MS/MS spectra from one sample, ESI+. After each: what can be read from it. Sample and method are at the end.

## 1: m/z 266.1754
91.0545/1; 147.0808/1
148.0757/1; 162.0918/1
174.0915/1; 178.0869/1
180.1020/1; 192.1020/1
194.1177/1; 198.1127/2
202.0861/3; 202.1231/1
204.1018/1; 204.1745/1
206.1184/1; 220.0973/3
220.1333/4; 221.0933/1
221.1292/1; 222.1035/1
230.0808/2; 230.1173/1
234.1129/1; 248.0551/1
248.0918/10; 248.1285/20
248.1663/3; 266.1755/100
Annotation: Composition C15H24NO3+; not identified further. Retention time: 2.7 min.

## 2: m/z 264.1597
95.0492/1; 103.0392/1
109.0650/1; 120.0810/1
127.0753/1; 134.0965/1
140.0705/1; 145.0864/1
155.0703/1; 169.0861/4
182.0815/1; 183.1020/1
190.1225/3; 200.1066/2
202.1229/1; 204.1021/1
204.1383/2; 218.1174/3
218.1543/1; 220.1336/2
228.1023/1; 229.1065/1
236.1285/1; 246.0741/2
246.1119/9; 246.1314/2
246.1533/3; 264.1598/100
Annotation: Tentative composition C15H22NO3+. Retention time: 2.6 min.

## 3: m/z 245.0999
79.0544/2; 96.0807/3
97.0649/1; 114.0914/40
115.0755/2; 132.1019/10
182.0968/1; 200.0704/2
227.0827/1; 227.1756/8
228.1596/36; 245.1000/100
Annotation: Composition C9H18NaO6+; not identified further. Another ion of the same compound would help confirm this. Retention time: 2.4 min.

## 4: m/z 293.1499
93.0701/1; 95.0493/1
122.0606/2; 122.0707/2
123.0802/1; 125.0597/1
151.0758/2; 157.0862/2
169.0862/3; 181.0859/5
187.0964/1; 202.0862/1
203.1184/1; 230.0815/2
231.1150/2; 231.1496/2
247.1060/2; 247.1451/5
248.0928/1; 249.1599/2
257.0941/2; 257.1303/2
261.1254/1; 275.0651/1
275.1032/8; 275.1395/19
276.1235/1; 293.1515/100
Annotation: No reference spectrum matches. No formula scored well. Losses from the precursor: H2O to 275.1395, CH2O2 to 247.1451. Low-mass fragments fit 169.0862 C9H13O3+, 157.0862 C8H13O3+, 151.0758 C9H11O2+. Retention time: 2.7 min.

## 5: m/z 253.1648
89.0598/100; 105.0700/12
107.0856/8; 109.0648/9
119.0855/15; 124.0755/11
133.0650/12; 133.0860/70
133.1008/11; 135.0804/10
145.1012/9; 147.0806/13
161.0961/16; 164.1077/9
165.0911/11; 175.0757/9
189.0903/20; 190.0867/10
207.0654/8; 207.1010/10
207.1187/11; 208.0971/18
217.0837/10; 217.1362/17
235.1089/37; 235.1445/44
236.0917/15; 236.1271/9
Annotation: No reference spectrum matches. No formula scored well. Low-mass fragments fit 133.0860 C6H13O3+, 124.0755 C7H10NO+, 89.0598 C4H9O2+. Commonly read as 133.0860 (polyethylene glycol unit), 89.0598 (polyethylene glycol unit), though other structures fit. Retention time: 3.1 min.

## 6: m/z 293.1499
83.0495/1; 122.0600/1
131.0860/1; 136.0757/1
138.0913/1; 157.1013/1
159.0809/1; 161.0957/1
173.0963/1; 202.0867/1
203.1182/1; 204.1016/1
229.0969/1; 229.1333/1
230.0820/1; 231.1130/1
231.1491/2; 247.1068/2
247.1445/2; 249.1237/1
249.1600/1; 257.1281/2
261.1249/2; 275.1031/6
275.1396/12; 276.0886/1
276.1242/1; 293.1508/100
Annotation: Composition C15H21N2O4+; not identified further. This scan alone may not settle the call. Retention time: 2.7 min.

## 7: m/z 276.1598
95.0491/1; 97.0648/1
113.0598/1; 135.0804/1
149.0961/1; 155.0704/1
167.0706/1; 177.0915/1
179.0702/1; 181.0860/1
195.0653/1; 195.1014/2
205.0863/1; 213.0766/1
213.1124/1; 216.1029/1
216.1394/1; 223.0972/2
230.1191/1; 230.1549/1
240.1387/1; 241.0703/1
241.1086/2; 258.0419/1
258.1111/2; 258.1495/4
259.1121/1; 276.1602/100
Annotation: Tentative composition C16H22NO3+. Retention time: 2.7 min.

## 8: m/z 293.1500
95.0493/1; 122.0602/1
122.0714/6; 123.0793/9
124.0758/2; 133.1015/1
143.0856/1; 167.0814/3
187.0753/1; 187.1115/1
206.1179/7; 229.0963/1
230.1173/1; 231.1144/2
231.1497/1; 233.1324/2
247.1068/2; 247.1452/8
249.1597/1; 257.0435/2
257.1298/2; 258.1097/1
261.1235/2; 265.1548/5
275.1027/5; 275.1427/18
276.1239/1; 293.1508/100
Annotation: Composition C15H21N2O4+; not identified further. Retention time: 2.9 min.

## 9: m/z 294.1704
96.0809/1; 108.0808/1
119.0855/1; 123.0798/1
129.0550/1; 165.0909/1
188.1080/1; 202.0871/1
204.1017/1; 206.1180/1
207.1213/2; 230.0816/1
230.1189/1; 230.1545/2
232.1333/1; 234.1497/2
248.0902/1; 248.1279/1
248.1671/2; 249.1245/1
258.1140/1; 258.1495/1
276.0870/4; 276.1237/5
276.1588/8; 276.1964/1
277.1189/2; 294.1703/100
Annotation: Composition C16H24NO4+; not identified further. Retention time: 2.9 min.

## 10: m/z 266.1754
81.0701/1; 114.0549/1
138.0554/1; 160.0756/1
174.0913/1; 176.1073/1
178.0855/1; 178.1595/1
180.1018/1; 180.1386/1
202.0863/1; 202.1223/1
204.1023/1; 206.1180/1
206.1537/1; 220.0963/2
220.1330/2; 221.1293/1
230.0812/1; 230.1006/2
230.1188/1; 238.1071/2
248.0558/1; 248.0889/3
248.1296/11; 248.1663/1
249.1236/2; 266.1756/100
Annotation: Tentative composition C15H24NO3+. Retention time: 2.8 min.

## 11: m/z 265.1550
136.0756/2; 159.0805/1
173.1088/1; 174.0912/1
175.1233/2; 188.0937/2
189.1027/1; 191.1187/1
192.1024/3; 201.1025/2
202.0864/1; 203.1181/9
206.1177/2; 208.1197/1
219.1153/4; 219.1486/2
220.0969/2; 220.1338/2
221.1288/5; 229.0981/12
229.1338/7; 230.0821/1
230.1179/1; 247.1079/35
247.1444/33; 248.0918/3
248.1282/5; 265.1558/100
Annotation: Tentative composition C14H21N2O3+. Another ion of the same compound would help confirm this. Retention time: 2.9 min.

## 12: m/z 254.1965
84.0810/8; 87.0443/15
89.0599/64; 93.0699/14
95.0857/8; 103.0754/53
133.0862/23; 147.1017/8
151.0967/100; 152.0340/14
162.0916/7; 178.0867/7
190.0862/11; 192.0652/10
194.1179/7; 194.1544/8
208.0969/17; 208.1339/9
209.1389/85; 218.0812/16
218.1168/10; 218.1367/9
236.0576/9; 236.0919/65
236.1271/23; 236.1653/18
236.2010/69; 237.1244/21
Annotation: C11H28NO5+; most likely C11H24O5 as [M+NH4]+. No structure assigned. Retention time: 2.8 min.

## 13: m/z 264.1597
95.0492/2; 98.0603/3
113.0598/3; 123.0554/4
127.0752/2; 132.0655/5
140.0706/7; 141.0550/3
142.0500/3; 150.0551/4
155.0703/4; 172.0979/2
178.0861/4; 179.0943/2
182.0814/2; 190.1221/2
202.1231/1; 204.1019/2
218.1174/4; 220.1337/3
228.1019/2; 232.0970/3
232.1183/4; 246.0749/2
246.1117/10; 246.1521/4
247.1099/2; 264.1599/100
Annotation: C15H22NO3+; most likely C15H21NO3 as [M+H]+. No structure assigned. Retention time: 2.8 min.

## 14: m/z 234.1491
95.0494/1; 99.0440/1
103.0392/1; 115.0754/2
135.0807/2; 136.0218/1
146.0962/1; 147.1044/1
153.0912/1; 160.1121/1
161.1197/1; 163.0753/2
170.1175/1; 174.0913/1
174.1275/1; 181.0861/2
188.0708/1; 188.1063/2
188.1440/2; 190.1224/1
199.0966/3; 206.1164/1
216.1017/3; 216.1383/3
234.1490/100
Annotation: Tentative composition C14H20NO2+. Retention time: 2.9 min.

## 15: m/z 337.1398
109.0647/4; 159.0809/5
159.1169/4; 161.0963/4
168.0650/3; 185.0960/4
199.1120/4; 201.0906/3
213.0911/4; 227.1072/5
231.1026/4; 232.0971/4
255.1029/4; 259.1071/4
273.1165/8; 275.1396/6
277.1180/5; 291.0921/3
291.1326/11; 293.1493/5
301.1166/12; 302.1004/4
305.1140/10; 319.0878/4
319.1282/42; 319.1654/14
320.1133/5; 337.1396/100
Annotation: Tentative composition C16H21N2O6+. Retention time: 2.7 min.

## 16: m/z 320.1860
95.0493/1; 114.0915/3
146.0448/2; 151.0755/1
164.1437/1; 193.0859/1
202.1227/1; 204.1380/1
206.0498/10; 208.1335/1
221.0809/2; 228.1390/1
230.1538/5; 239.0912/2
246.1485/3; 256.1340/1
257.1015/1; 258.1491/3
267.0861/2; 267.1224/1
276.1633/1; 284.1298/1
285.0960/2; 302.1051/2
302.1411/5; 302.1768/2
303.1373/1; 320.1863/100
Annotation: Tentative composition C18H26NO4+. Retention time: 2.7 min.

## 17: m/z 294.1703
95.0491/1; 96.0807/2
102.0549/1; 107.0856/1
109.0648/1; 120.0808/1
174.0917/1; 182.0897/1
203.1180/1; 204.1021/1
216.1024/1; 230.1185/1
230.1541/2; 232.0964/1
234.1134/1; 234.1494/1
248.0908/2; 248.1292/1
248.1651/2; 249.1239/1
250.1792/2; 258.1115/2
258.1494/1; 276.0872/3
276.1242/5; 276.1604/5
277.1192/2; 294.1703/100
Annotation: Tentative composition C16H24NO4+. Retention time: 2.7 min.

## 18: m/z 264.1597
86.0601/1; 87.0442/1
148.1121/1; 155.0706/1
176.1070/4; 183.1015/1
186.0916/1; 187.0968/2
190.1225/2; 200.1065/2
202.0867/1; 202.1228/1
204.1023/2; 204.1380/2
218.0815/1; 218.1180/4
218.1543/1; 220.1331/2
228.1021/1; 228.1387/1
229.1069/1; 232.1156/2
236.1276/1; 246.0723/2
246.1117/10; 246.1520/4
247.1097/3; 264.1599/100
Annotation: Tentative composition C15H22NO3+. Retention time: 2.7 min.

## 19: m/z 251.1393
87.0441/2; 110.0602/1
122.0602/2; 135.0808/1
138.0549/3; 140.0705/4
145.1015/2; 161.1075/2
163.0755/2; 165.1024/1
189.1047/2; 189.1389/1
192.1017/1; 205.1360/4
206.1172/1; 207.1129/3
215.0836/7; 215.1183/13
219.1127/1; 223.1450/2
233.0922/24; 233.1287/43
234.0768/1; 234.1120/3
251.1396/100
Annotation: C13H19N2O3+; most likely C13H18N2O3 as [M+H]+. No structure assigned. Retention time: 2.8 min.

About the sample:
Source given for the study: environmental samples
MS platform: Q Exactive
Preparation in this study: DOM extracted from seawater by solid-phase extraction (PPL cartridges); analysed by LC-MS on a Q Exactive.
Sample: extract: solid-phase extraction (PPL); material: coral reef seawater dissolved organic matter; method: Q Exactive LC-MS; setting: coral reef
Title: DOM - Curacao Coral Reef
Repository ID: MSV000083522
